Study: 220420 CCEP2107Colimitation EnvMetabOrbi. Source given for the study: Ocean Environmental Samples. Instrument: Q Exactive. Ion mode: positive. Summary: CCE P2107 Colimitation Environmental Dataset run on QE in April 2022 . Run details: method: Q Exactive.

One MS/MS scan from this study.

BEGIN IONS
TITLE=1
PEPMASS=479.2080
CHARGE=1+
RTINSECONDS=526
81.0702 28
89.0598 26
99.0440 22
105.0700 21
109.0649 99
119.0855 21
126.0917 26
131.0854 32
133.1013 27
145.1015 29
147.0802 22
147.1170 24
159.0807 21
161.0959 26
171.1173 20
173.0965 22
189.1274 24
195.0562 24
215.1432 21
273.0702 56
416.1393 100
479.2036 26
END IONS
By mass alone: 171.1173 C13H15+, 161.0959 C11H13O+, 147.1170 C11H15+, 147.0802 C10H11O+, 145.1015 C11H13+, 133.1013 C10H13+, 131.0854 C10H11+, 126.0917 C7H12NO+, 119.0855 C9H11+, 109.0649 C7H9O+, 105.0700 C8H9+, 99.0440 C5H7O2+, 89.0598 C4H9O2+, 81.0702 C6H9+. Possible markers: 89.0598 (polyethylene glycol unit). Tentative formulas, best first: C29H27N4O3+ (96% of fragment height).
